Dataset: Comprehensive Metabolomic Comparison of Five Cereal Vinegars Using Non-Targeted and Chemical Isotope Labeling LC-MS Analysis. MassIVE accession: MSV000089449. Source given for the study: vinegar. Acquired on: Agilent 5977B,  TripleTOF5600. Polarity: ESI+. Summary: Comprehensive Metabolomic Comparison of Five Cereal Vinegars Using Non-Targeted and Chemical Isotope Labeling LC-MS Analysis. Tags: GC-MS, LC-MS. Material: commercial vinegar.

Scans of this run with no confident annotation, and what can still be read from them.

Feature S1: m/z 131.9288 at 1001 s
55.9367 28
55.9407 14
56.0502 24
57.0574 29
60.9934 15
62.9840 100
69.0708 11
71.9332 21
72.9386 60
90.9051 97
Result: Likely inorganic or metal-containing ion. (p = 0.80)

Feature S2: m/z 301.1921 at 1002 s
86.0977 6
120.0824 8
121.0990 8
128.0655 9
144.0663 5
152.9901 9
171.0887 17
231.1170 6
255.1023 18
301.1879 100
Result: Low-mass fragments fit 86.0977 C5H12N+. Possible markers: 86.0977 (leucine or isoleucine immonium). Formula: undetermined. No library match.

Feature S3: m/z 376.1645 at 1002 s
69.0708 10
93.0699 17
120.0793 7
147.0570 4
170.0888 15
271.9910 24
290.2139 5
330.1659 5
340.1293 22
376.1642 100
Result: Low-mass fragments fit 93.0699 C7H9+, 69.0708 C5H9+. Formula: undetermined. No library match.

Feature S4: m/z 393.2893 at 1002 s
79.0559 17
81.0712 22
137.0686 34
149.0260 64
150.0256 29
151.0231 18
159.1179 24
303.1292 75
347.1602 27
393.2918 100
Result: Low-mass fragments fit 159.1179 C12H15+, 81.0712 C6H9+. Formula: undetermined. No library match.

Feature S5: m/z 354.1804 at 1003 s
120.0788 16
120.0871 7
132.0836 11
134.0968 69 C9H12N+
175.0834 5
186.1273 25 C13H16N+
211.1474 7 C16H19+
231.1578 11
259.1485 35
326.1851 100 C19H24N3O2+ (CO lost)
Result: Tentative composition C20H24N3O3+. (p = 0.57)

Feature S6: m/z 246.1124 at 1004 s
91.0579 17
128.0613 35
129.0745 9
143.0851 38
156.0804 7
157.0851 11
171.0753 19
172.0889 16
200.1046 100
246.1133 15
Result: Ion formula C14H16NO3+; adduct and structure open. A better scan would help confirm this.

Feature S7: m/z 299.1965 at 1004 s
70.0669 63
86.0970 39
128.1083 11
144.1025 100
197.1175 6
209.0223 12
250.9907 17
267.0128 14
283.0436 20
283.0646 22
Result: Low-mass fragments fit 128.1083 C7H14NO+, 86.0970 C5H12N+. Possible markers: 86.0970 (leucine or isoleucine immonium). Formula: undetermined. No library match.

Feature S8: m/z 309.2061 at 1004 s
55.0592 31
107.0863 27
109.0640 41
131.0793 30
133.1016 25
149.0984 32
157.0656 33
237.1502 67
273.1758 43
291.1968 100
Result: Precursor loses H2O to 291.1968. Low-mass fragments fit 133.1016 C10H13+, 107.0863 C8H11+. Formula: undetermined. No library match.

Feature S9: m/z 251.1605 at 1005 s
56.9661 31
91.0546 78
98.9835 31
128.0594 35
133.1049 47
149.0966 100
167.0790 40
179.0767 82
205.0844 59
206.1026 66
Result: Precursor loses C2H7N to 206.1026. Formula: undetermined. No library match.

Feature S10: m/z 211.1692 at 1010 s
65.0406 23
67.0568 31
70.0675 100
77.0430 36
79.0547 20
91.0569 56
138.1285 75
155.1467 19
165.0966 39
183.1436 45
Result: Tentative composition C13H23O2+. Much of the strong signal is not assigned to this ion.

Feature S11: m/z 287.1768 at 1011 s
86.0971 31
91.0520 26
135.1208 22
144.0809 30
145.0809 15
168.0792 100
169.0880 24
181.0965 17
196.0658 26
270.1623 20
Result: Tentative composition C14H25N2O4+. The selected precursor is its M+2 isotope peak. (p = 0.60)

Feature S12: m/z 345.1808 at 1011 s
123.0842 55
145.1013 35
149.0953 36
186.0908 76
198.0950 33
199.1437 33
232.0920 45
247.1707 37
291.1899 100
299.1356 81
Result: Tentative composition C19H25N2O4+.

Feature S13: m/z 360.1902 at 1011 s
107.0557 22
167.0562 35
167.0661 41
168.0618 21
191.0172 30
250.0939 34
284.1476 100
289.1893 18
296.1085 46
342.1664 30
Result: Formula: undetermined. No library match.

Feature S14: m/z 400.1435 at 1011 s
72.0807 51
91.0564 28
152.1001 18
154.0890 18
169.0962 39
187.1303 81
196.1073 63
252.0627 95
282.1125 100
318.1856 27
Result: Low-mass fragments fit 72.0807 C4H10N+. Formula: undetermined. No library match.

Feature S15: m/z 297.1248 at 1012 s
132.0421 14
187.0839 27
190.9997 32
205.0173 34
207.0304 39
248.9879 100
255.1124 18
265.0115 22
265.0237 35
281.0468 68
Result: Formula: undetermined. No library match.

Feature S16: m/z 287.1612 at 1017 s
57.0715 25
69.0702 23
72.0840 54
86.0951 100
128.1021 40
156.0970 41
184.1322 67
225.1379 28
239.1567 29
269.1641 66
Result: Low-mass fragments fit 69.0702 C5H9+. Formula: undetermined. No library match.

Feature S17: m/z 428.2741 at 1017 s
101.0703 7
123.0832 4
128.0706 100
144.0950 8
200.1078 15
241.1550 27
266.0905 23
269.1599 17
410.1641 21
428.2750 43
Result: Low-mass fragments fit 101.0703 C4H9N2O+. Tentative formulas, best first: C21H38N3O6+ (score 0.09, explains 62%). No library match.

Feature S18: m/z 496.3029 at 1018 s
135.0364 12
166.0663 10 C12H8N+
184.0719 100
240.1403 12 C16H18NO+
245.1315 16
268.0693 16
450.1852 21
478.1881 16
478.3030 49
496.3066 36 C23H47NO8P+ (precursor)
Result: Tentative composition C23H47NO8P+. (p = 0.70)

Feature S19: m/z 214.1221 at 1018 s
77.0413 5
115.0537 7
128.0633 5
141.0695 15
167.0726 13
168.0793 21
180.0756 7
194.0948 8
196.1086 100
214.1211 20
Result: Tentative composition C14H16NO+. This spectrum alone may not be enough to confirm it.

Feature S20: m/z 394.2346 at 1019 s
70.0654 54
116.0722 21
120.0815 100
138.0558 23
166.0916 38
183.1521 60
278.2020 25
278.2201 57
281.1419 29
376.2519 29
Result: Low-mass fragments fit 138.0558 C7H8NO2+, 120.0815 C8H10N+, 70.0654 C4H8N+. Possible markers: 120.0815 (phenylalanine immonium), 70.0654 (proline immonium). Formula: undetermined. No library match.

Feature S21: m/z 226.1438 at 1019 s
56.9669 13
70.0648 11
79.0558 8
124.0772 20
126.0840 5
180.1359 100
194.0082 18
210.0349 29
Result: Tentative composition C12H20NO3+.

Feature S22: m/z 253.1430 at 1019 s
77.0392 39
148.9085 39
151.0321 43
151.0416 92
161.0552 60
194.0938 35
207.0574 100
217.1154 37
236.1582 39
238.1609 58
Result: Low-mass fragments fit 77.0392 C6H5+. Formula: undetermined. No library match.

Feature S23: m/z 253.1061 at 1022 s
67.0554 10 C5H7+
91.0541 7 C7H7+
97.0630 9
123.0418 13
137.0620 8
151.0383 100 C8H7O3+
193.0522 10
193.8992 13
207.0657 57 C11H11O4+ (C2H6O lost)
207.1268 7
Result: Tentative composition C13H17O5+. (p = 0.79).
Ranked candidates for C13H16O5 [M+H]+: ethyl 5-ethoxy-2-formyl-3-hydroxy-4-methylbenzoate, CCOC(=O)c1cc(OCC)c(C)c(O)c1C=O 11% | diethyl (2Z)-2-(furan-2-ylmethylidene)butanedioate, CCOC(=O)CC(=Cc1ccco1)C(=O)OCC 5% | other 84%

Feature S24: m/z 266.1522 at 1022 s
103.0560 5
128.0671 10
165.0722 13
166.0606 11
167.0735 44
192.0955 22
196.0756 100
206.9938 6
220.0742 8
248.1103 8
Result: Tentative formulas, best first: C18H20NO+ (score 0.71, explains 33%). The first would be C18H19NO as [M+H]+. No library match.

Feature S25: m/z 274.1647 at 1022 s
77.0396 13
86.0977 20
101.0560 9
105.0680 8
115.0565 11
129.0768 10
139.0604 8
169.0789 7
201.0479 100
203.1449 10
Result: Low-mass fragments fit 86.0977 C5H12N+, 77.0396 C6H5+. Possible markers: 86.0977 (leucine or isoleucine immonium). Formula: undetermined. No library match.

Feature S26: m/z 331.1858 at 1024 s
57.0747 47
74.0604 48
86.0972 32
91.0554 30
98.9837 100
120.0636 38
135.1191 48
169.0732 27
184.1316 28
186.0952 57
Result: Low-mass fragments fit 91.0554 C7H7+, 86.0972 C5H12N+, 74.0604 C3H8NO+. Possible markers: 91.0554 (benzyl or tropylium), 86.0972 (leucine or isoleucine immonium). Formula: undetermined. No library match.

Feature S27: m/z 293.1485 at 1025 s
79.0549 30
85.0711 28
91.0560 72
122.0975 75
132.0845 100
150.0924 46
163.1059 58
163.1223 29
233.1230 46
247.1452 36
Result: Precursor loses CH2O2 to 247.1452. Low-mass fragments fit 150.0924 C9H12NO+, 122.0975 C8H12N+, 79.0549 C6H7+. Formula: undetermined. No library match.

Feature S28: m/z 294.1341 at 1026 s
57.0713 20
85.0647 11 C5H9O+
91.0543 22 C7H7+
95.0519 14
119.0507 3
123.0426 23
136.0748 100 C8H10NO+
159.0849 11
165.0549 4
182.0836 28
Result: Tentative composition C15H20NO5+. Another ion of the same compound would help confirm this. (p = 0.56)

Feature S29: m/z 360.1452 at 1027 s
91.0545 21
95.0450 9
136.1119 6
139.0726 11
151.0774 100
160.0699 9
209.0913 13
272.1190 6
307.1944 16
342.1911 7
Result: Low-mass fragments fit 136.1119 C9H14N+, 91.0545 C7H7+. Possible markers: 91.0545 (benzyl or tropylium). Formula: undetermined. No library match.

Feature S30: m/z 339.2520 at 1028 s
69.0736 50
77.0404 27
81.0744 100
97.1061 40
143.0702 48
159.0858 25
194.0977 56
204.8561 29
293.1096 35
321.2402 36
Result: Tentative composition C20H35O4+.

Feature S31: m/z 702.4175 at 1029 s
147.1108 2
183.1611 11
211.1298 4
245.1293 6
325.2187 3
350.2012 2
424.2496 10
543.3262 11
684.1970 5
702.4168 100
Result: Formula: undetermined. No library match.

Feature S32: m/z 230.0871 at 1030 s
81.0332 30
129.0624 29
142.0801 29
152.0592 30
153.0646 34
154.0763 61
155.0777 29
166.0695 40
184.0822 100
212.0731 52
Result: Tentative composition C14H13O3+. The selected precursor is its M+1 isotope peak.

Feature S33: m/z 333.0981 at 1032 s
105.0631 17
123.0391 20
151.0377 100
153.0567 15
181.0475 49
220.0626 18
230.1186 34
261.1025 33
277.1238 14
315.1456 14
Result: Formula: undetermined. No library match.

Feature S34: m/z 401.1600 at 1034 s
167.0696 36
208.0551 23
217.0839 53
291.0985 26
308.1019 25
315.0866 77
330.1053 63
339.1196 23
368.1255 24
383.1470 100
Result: Tentative composition C22H25O7+.
